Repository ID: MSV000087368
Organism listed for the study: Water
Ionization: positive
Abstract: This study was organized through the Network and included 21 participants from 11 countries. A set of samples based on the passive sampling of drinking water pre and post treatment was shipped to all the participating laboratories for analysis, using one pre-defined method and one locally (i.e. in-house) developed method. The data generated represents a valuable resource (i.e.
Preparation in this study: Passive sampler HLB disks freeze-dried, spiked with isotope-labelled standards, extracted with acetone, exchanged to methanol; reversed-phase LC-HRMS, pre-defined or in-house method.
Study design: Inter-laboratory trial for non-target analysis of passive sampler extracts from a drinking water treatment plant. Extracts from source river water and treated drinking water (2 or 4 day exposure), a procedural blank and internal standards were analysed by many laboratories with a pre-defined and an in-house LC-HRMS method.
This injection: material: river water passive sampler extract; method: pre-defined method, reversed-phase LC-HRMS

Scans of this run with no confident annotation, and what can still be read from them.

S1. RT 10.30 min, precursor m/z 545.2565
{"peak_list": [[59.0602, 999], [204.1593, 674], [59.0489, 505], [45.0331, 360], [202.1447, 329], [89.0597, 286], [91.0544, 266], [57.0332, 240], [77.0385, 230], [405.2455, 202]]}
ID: Small ions: 91.0544 C7H7+, 89.0597 C4H9O2+, 77.0385 C6H5+, 59.0602 C2H7N2+, 59.0489 C3H7O+, 57.0332 C3H5O+, 45.0331 C2H5O+. Possible markers: 91.0544 (benzyl or tropylium), 89.0597 (polyethylene glycol unit). No confident formula. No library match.

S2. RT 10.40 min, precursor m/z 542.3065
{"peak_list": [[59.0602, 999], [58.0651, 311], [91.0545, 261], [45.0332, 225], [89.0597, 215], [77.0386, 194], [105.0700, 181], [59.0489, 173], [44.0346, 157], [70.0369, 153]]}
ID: Small ions: 105.0700 C8H9+, 91.0545 C7H7+, 89.0597 C4H9O2+, 77.0386 C6H5+, 59.0602 C2H7N2+, 59.0489 C3H7O+, 58.0651 C3H8N+, 45.0332 C2H5O+. Possible markers: 91.0545 (benzyl or tropylium), 89.0597 (polyethylene glycol unit). Candidate ion formulas, none certain: C26H44N3O9+ (score 0.38, explains 91%). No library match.

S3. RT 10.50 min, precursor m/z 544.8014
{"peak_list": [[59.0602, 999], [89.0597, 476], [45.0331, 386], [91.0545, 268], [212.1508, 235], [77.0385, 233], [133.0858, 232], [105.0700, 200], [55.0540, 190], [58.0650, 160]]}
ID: Small ions: 105.0700 C8H9+, 91.0545 C7H7+, 89.0597 C4H9O2+, 77.0385 C6H5+, 59.0602 C2H7N2+, 58.0650 C3H8N+, 55.0540 C4H7+, 45.0331 C2H5O+. Possible markers: 91.0545 (benzyl or tropylium), 89.0597 (polyethylene glycol unit). No confident formula. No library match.

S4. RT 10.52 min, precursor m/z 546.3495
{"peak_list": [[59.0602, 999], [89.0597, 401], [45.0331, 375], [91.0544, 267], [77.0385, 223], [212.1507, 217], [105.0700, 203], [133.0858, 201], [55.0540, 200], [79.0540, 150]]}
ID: Small ions: 105.0700 C8H9+, 91.0544 C7H7+, 89.0597 C4H9O2+, 79.0540 C6H7+, 77.0385 C6H5+, 59.0602 C2H7N2+, 55.0540 C4H7+, 45.0331 C2H5O+. Possible markers: 91.0544 (benzyl or tropylium), 89.0597 (polyethylene glycol unit). No confident formula. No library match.

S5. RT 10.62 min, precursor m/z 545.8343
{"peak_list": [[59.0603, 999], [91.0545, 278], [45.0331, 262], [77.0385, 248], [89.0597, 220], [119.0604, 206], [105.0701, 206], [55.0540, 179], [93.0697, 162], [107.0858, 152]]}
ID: Small ions: 119.0604 C7H7N2+, 107.0858 C8H11+, 105.0701 C8H9+, 93.0697 C7H9+, 91.0545 C7H7+, 89.0597 C4H9O2+, 77.0385 C6H5+, 59.0603 C2H7N2+, 55.0540 C4H7+, 45.0331 C2H5O+. Possible markers: 91.0545 (benzyl or tropylium), 89.0597 (polyethylene glycol unit). No confident formula. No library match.

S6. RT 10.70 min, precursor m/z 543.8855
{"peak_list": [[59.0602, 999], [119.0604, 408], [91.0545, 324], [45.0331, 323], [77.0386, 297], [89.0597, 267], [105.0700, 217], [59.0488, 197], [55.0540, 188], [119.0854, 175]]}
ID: Small ions: 119.0854 C9H11+, 119.0604 C7H7N2+, 105.0700 C8H9+, 91.0545 C7H7+, 89.0597 C4H9O2+, 77.0386 C6H5+, 59.0602 C2H7N2+, 59.0488 C3H7O+, 55.0540 C4H7+, 45.0331 C2H5O+. Possible markers: 91.0545 (benzyl or tropylium), 89.0597 (polyethylene glycol unit). No confident formula. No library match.

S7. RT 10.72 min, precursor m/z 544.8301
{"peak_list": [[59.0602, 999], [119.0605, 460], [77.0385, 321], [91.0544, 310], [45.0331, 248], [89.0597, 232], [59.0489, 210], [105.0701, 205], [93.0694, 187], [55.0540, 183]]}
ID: Small ions: 119.0605 C7H7N2+, 105.0701 C8H9+, 91.0544 C7H7+, 89.0597 C4H9O2+, 77.0385 C6H5+, 59.0602 C2H7N2+, 59.0489 C3H7O+, 55.0540 C4H7+, 45.0331 C2H5O+. Possible markers: 91.0544 (benzyl or tropylium), 89.0597 (polyethylene glycol unit). No confident formula. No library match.

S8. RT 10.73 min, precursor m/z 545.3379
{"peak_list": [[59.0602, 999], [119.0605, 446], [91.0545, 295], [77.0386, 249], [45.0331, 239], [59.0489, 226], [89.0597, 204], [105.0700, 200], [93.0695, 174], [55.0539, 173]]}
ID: Small ions: 119.0605 C7H7N2+, 105.0700 C8H9+, 93.0695 C7H9+, 91.0545 C7H7+, 89.0597 C4H9O2+, 77.0386 C6H5+, 59.0602 C2H7N2+, 59.0489 C3H7O+, 55.0539 C4H7+, 45.0331 C2H5O+. Possible markers: 91.0545 (benzyl or tropylium), 89.0597 (polyethylene glycol unit). Candidate ion formulas, none certain: C34H45N2O4+ (score 0.08, explains 100%). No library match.

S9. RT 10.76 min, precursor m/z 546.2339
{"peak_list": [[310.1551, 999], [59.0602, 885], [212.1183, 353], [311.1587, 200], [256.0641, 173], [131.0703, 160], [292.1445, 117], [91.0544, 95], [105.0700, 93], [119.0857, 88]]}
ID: Small ions: 131.0703 C6H11O3+, 119.0857 C9H11+, 105.0700 C8H9+, 91.0544 C7H7+, 59.0602 C2H7N2+. Candidate ion formulas, none certain: C29H32N5O6+ (score 0.12, explains 93%). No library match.

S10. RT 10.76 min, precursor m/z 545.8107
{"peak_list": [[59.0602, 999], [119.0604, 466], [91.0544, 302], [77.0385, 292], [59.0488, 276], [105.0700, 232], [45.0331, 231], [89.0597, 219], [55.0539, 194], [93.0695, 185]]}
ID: Small ions: 119.0604 C7H7N2+, 105.0700 C8H9+, 91.0544 C7H7+, 89.0597 C4H9O2+, 77.0385 C6H5+, 59.0602 C2H7N2+, 59.0488 C3H7O+, 55.0539 C4H7+, 45.0331 C2H5O+. Possible markers: 91.0544 (benzyl or tropylium), 89.0597 (polyethylene glycol unit). No confident formula. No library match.

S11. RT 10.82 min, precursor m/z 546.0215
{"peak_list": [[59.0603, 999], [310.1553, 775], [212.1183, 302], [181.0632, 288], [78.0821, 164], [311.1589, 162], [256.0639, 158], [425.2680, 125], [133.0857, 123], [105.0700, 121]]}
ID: Small ions: 105.0700 C8H9+, 59.0603 C2H7N2+. No confident formula. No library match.

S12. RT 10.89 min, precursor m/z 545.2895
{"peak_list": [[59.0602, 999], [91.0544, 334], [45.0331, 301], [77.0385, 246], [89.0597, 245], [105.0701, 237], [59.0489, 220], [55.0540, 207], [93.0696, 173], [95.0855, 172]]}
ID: Small ions: 105.0701 C8H9+, 95.0855 C7H11+, 93.0696 C7H9+, 91.0544 C7H7+, 89.0597 C4H9O2+, 77.0385 C6H5+, 59.0602 C2H7N2+, 59.0489 C3H7O+, 55.0540 C4H7+, 45.0331 C2H5O+. Possible markers: 91.0544 (benzyl or tropylium), 89.0597 (polyethylene glycol unit). No confident formula. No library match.

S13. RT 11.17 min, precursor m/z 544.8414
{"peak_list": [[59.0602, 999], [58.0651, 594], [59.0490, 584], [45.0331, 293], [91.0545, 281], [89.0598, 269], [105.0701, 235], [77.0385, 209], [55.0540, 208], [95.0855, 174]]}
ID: Small ions: 105.0701 C8H9+, 95.0855 C7H11+, 91.0545 C7H7+, 89.0598 C4H9O2+, 77.0385 C6H5+, 59.0602 C2H7N2+, 59.0490 C3H7O+, 58.0651 C3H8N+, 55.0540 C4H7+, 45.0331 C2H5O+. Possible markers: 91.0545 (benzyl or tropylium), 89.0598 (polyethylene glycol unit). No confident formula. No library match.

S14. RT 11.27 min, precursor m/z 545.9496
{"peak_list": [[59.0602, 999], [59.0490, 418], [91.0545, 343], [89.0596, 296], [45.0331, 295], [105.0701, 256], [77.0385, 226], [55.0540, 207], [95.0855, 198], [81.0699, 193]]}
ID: Small ions: 105.0701 C8H9+, 95.0855 C7H11+, 91.0545 C7H7+, 89.0596 C4H9O2+, 81.0699 C6H9+, 77.0385 C6H5+, 59.0602 C2H7N2+, 59.0490 C3H7O+, 55.0540 C4H7+, 45.0331 C2H5O+. Possible markers: 91.0545 (benzyl or tropylium), 89.0596 (polyethylene glycol unit). No confident formula. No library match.

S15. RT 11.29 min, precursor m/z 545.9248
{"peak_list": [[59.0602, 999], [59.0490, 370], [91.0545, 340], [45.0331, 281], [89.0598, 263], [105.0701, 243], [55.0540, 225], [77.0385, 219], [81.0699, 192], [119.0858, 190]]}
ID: Small ions: 119.0858 C9H11+, 105.0701 C8H9+, 91.0545 C7H7+, 89.0598 C4H9O2+, 81.0699 C6H9+, 77.0385 C6H5+, 59.0602 C2H7N2+, 59.0490 C3H7O+, 55.0540 C4H7+, 45.0331 C2H5O+. Possible markers: 91.0545 (benzyl or tropylium), 89.0598 (polyethylene glycol unit). No confident formula. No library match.
